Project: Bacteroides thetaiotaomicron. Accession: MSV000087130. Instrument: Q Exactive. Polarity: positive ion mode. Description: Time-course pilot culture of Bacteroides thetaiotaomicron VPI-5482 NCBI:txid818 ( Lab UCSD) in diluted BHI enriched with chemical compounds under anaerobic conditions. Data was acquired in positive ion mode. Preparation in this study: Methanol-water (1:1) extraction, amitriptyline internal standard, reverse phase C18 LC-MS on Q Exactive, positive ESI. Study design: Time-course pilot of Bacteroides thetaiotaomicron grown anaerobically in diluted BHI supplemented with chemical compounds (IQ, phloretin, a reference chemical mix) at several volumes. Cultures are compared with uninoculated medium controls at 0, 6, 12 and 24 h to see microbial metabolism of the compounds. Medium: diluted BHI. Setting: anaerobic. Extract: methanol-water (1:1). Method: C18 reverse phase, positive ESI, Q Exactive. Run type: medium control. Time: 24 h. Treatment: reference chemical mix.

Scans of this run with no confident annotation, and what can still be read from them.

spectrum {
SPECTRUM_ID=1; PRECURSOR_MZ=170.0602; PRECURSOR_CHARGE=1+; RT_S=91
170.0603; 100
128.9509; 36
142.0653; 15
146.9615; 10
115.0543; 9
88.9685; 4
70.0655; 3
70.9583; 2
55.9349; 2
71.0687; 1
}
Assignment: [M+H-H2O]+ of C11H9NO2; best candidate, uncertain: Indoleacrylic acid, O=C(O)C=Cc1c[nH]c2ccccc12.

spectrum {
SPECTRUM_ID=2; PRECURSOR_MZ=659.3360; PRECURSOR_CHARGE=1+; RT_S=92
72.0812; 100 (C4H10N+)
215.1389; 57 (C10H19N2O3+)
86.0965; 35 (C5H12N+)
70.0656; 32 (C4H8N+)
132.0765; 27 (C4H10N3O2+)
258.1092; 25
129.1024; 22 (C6H13N2O+)
243.1088; 22 (C9H15N4O4+)
84.0446; 21 (C4H6NO+)
87.0555; 20 (C3H7N2O+)
171.1131; 20 (C8H15N2O2+)
356.1106; 11 (C15H14N7O4+)
226.0832; 11
188.0710; 10 (C11H10NO2+)
}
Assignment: Tentative composition C27H47N8O11+.

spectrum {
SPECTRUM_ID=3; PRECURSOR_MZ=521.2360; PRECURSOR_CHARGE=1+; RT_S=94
146.0272; 100
317.1460; 77 (C12H21N4O6+)
147.0765; 51 (C5H11N2O3+)
217.0646; 45 (C16H9O+)
259.0930; 41 (C10H15N2O6+)
245.0594; 41 (C17H9O2+)
86.0601; 39 (C4H8NO+)
130.0500; 30 (C5H8NO3+)
84.0446; 24 (C4H6NO+)
204.0984; 21 (C7H14N3O4+)
171.0768; 21 (C7H11N2O3+)
241.0819; 16 (C10H13N2O5+)
120.0809; 16 (C8H10N+)
143.0813; 15 (C6H11N2O2+)
}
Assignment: C23H33N6O8+; most likely C23H32N6O8 as [M+H]+. No structure assigned. Likely class: Carboxylic acids and derivatives.
Chance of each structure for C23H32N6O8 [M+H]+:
  NCC(=O)NC(Cc1ccccc1)C(=O)N1CC(O)CC1C(=O)NCC(=O)NC(CCC(N)=O)C(=O)O (in silico) 0.18
  something else 0.82

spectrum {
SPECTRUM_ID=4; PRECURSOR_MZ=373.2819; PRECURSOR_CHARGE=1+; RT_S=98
129.1024; 100 (C6H13N2O+)
86.0966; 19 (C5H12N+)
84.0810; 18 (C5H10N+)
260.1978; 13 (C12H26N3O3+)
242.1866; 11 (C12H24N3O2+)
373.2820; 10 (C18H37N4O4+ (precursor))
70.0655; 7 (C4H8N+)
197.1656; 4 (C11H21N2O+)
}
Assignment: [M+H]+ of C18H36N4O4; a weak lead is Lys-Ile-Leu, CCC(C)C(NC(=O)C(N)CCCCN)C(=O)NC(CC(C)C)C(=O)O or something close to it.

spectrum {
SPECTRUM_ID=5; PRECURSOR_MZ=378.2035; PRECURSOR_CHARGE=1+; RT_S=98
116.0708; 100 (C5H10NO2+)
136.0759; 82 (C8H10NO+)
235.1444; 62 (C13H19N2O2+)
70.0655; 49 (C4H8N+)
72.0812; 22 (C4H10N+)
169.1335; 21 (C9H17N2O+)
263.1392; 19 (C14H19N2O3+)
197.1288; 9 (C10H17N2O2+)
86.0965; 7 (C5H12N+)
}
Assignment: [M+H]+ of C19H27N3O5; a weak lead is Tyr-Val-Pro, CC(C)C(NC(=O)C(N)Cc1ccc(O)cc1)C(=O)N1CCCC1C(=O)O or something close to it.
Chance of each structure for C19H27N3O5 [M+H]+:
  Val-Tyr-Pro, CC(C)C(N)C(=O)NC(Cc1ccc(O)cc1)C(=O)N1CCCC1C(=O)O 0.27
  Tyr-Val-Pro, CC(C)C(NC(=O)C(N)Cc1ccc(O)cc1)C(=O)N1CCCC1C(=O)O 0.20
  something else 0.53

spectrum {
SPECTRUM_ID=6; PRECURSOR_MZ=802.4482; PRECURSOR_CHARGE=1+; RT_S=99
244.1295; 100 (C10H18N3O4+)
84.0809; 53 (C5H10N+)
70.0655; 38 (C4H8N+)
147.0764; 33 (C5H11N2O3+)
233.1292; 10 (C13H17N2O2+)
129.1023; 10 (C6H13N2O+)
281.1972; 10
183.1493; 10 (C10H19N2O+)
227.1041; 9 (C11H11N6+)
130.0502; 6 (C5H8NO3+)
261.1231; 6 (C14H17N2O3+)
264.1713; 5 (C14H22N3O2+)
101.1070; 4 (C5H13N2+)
299.2093; 4
}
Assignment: Likely CC(NC(=O)C(N)CCCCN)C(=O)NC(C(=O)N1CCCC1C(=O)NC(Cc1ccc(O)cc1)C(=O)N1CCCC1C(=O)NC(CCC(N)=O)C(=O)O)C(C)C or a close isomer (C38H59N9O10, [M+H]+).
Chance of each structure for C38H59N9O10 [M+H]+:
  CC(NC(=O)C(N)CCCCN)C(=O)NC(C(=O)N1CCCC1C(=O)NC(Cc1ccc(O)cc1)C(=O)N1CCCC1C(=O)NC(CCC(N)=O)C(=O)O)C(C)C 0.70
  something else 0.30

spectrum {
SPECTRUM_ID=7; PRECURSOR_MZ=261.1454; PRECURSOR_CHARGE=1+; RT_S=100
86.0966; 100 (C5H12N+)
132.1020; 69 (C6H14NO2+)
70.0655; 52 (C4H8N+)
136.0758; 49 (C8H10NO+)
84.0446; 40 (C4H6NO+)
167.0817; 27 (C8H11N2O2+ loss of C3H10O3)
197.1287; 25 (C10H17N2O2+ loss of CH2O2 + H2O)
107.0492; 17 (C7H7O+)
195.0767; 17 (C9H11N2O3+ loss of C2H10O2)
130.0499; 16 (C5H8NO3+)
244.1183; 16 (C11H18NO5+ loss of NH3)
198.1125; 14 (C10H16NO3+ loss of CH5NO2)
261.1456; 10 (C11H21N2O5+ (precursor))
213.0875; 9 (C9H13N2O4+ loss of C2H8O)
}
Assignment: [M+H]+ of C11H20N2O5; a weak lead is gamma-Glutamylleucine, CC(C)CC(NC(=O)CCC(N)C(=O)O)C(=O)O or something close to it.
Chance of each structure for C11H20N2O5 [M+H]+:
  gamma-Glutamylleucine, CC(C)CC(NC(=O)CCC(N)C(=O)O)C(=O)O 0.24
  something else 0.76

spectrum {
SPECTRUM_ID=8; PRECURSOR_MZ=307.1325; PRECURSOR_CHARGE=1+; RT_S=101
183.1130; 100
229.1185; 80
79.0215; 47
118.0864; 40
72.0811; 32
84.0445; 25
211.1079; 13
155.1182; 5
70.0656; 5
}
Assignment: Candidate ion formulas, none certain: C12H23N2O5S+ (score 0.60, explains 96%). Top candidate: [M+H]+ of C12H22N2O5S. Assuming C12H23N2O5S+: main product ions: 229.1185 C10H17N2O4+, 211.1079 C10H15N2O3+, 183.1130 C9H15N2O2+, 155.1182 C8H15N2O+, 118.0864 C5H12NO2+, 84.0445 C4H6NO+, 79.0215 C2H7OS+, 72.0811 C4H10N+, 70.0656 C4H8N+.
